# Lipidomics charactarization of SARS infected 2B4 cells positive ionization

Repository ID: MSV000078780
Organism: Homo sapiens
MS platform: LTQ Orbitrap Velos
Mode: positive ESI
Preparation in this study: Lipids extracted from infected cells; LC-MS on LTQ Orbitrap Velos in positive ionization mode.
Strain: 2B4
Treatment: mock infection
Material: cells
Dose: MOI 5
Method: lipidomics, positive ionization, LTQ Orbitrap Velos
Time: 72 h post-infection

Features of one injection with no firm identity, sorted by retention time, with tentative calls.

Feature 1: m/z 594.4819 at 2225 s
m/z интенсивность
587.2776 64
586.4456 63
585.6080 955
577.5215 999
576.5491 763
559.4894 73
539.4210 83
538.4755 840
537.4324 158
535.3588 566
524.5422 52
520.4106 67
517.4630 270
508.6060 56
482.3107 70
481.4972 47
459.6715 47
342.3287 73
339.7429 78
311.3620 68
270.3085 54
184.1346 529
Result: Ion formula C32H69NO6P+; adduct and structure open. This scan alone may not settle the call. Some main peaks are unassigned, so the spectrum may be mixed.

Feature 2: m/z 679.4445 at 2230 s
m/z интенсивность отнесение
623.3824 96 C38H56O5P+ loss of C4H8
567.3204 445 C34H48O5P+
511.2583 999 C30H40O5P+
455.1955 235 C26H32O5P+
399.1336 28
363.1699 13
185.0761 27
184.0724 207
149.0953 18
Result: C42H64O5P+; most likely C42H63O5P as [M+H]+. No structure assigned. Class: Organic phosphoric acids and derivatives. Estimated probability 0.81.

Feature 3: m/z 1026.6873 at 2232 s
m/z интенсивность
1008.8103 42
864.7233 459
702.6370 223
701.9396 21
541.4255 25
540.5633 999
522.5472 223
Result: Tentative composition C52H100NO18+. This scan alone may not settle the call. Some main peaks are unassigned, so the spectrum may be mixed.

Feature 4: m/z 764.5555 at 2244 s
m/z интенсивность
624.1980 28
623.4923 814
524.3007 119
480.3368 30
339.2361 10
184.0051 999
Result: Tentative composition C44H79NO7P+. This scan alone may not settle the call. Some main peaks are unassigned, so the spectrum may be mixed.

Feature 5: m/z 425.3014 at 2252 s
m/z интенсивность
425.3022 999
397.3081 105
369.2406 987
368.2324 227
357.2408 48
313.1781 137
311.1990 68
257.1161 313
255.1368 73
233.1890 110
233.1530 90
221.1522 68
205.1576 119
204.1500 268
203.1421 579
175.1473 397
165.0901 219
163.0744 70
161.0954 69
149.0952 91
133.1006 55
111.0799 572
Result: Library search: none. Formula candidates: C28H41O3+, score 0.88. Assuming C28H41O3+: assigned ions: 397.3081 C27H41O2+, 369.2406 C24H33O3+, 357.2408 C23H33O3+, 313.1781 C20H25O3+, 311.1990 C21H27O2+, 257.1161 C16H17O3+, 255.1368 C17H19O2+, 233.1890 C16H25O+, 233.1530 C15H21O2+, 221.1522 C14H21O2+, 205.1576 C14H21O+, 203.1421 C14H19O+, 175.1473 C13H19+, 165.0901 C10H13O2+, 163.0744 C10H11O2+, 161.0954 C11H13O+, 149.0952 C10H13O+, 133.1006 C10H13+, 111.0799 C7H11O+. Neutral losses: CO to 397.3081, C4H8 to 369.2406.

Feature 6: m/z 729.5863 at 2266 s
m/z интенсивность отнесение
711.6089 159
670.4708 322
669.4670 56
588.5547 120
546.4666 40
184.0282 999 C8H9O3P+•
Result: C41H82N2O6P+; most likely C41H81N2O6P as [M+H]+. No structure assigned. This scan alone may not settle the call. Estimated probability 0.80.

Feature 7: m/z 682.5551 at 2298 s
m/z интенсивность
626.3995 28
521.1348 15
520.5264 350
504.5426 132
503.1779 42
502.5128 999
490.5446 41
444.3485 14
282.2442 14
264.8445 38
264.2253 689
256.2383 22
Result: Likely inorganic or metal-containing ion. Estimated probability 0.80.

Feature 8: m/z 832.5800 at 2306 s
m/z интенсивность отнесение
814.6306 12
773.5693 302 C46H80NO6P+•
772.5375 531 C46H77O7P+•
771.5457 41
649.5366 49
648.5729 93
647.6115 67 C46H79O+
633.6846 21
550.3505 16
522.4023 23
184.0309 999
Result: A weak lead: PC 40:7, C48H82NO8P, [M+H]+. Estimated probability 0.50.

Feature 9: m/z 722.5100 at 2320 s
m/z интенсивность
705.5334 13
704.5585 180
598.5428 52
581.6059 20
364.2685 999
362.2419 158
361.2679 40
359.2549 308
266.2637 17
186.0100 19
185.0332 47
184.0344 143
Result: Tentative composition C41H73NO7P+.

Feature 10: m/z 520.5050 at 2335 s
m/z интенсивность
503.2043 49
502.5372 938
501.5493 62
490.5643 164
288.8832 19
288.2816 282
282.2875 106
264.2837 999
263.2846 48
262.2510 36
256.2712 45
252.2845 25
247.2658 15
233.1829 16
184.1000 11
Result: Ion formula C34H66NO2+; adduct and structure open. This scan alone may not settle the call.

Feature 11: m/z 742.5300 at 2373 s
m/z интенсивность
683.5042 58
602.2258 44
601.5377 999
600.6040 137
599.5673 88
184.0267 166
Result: Tentative composition C39H78NNaO8P+. This scan alone may not settle the call.

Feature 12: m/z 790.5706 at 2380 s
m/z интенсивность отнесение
649.5473 598
605.5665 149
550.3489 130
480.3517 24
184.0283 999 C8H9O3P+•
Result: Tentative composition C46H81NO7P+. This scan alone may not settle the call. Estimated probability 0.73.

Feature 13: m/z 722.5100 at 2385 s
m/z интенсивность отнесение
704.5521 150
581.4881 21
482.3885 11
364.2633 999 C25H34NO+
362.3091 12
359.2670 328
266.2449 17
186.0493 10
185.0157 28
184.0586 80 C8H10NO4+
Result: C41H73NO7P+; most likely C41H72NO7P as [M+H]+. No structure assigned. Class: Glycerophospholipids. This scan alone may not settle the call. Estimated probability 0.76.

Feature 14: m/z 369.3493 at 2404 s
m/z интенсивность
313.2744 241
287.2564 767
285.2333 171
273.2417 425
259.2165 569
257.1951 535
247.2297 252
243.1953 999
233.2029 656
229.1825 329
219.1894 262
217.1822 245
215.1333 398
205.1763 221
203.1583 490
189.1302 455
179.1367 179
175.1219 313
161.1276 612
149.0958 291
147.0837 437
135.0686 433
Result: Tentative composition C27H45+. This scan alone may not settle the call. Some main peaks are unassigned, so the spectrum may be mixed.

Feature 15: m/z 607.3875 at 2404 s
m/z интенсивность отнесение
551.3262 30
495.2634 999 C30H40O4P+
439.2015 805 C26H32O4P+
383.1387 302 C22H24O4P+
327.0767 51 C18H16O4P+
Result: C38H56O4P+; most likely C38H55O4P as [M+H]+. No structure assigned. Class: Organic phosphoric acids and derivatives. Estimated probability 0.88.
Ranked candidates for C38H55O4P [M+H]+: CC(C)(C)c1ccc(OP(=O)(Oc2ccc(C(C)(C)C)cc2C(C)(C)C)Oc2ccc(C(C)(C)C)cc2C(C)(C)C)cc1 (in silico) (0.16); (2-tert-butylphenyl) bis(2,4-ditert-butylphenyl) phosphate, CC(C)(C)c1ccc(OP(=O)(Oc2ccccc2C(C)(C)C)Oc2ccc(C(C)(C)C)cc2C(C)(C)C)c(C(C)(C)C)c1 (0.04); other (0.80)

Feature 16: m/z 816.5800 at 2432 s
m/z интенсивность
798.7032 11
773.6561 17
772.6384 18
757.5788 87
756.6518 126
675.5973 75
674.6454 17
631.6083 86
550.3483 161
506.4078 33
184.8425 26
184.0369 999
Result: A weak lead: PC O-38:5, C46H84NO7P, [M+Na]+. This ion alone may not settle the call. Estimated probability 0.60.

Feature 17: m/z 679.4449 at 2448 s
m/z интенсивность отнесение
679.4446 444 precursor
623.3823 927 C38H56O5P+ loss of C4H8
567.3203 838 C34H48O5P+
511.2583 999 C30H40O5P+
474.2865 14
459.2627 28
455.1954 528 C26H32O5P+
399.1331 103 C22H24O5P+
184.0724 121
146.9815 12
Result: C42H64O5P+; most likely C42H63O5P as [M+H]+. No structure assigned. Class: Organic phosphoric acids and derivatives. Estimated probability 0.81.

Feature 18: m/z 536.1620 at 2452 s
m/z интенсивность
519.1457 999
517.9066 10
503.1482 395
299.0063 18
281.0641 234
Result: Likely siloxane background ion. This scan alone may not settle the call. Estimated probability 0.93.

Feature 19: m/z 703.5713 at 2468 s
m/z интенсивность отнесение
685.6190 150
647.4564 13
541.5805 251
540.5668 49 C35H74NO2+
184.0152 999 C7H7NO3P+
Result: Tentative composition C39H80N2O6P+. This scan alone may not settle the call. Estimated probability 0.75.

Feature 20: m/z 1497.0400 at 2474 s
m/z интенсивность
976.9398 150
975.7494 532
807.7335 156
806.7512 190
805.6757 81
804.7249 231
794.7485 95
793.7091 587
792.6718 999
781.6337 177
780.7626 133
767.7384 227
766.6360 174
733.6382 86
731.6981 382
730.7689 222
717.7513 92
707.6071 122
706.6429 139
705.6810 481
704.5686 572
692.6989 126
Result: Tentative composition C83H152NO17P2+. This scan alone may not settle the call. Some main peaks are unassigned, so the spectrum may be mixed.

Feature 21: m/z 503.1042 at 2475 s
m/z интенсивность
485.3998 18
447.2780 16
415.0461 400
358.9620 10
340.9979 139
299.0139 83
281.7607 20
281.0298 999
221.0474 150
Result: Likely siloxane background ion. This scan alone may not settle the call. Estimated probability 0.93.

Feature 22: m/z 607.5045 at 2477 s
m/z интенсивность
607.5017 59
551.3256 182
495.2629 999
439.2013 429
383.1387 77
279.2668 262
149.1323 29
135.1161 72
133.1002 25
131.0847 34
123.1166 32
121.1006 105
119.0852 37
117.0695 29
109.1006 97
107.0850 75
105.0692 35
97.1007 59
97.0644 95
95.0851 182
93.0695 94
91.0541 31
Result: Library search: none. Formula: undetermined. Low-mass fragments fit 135.1161 C10H15+, 121.1006 C9H13+, 109.1006 C8H13+, 107.0850 C8H11+, 97.1007 C7H13+, 97.0644 C6H9O+, 95.0851 C7H11+, 93.0695 C7H9+.
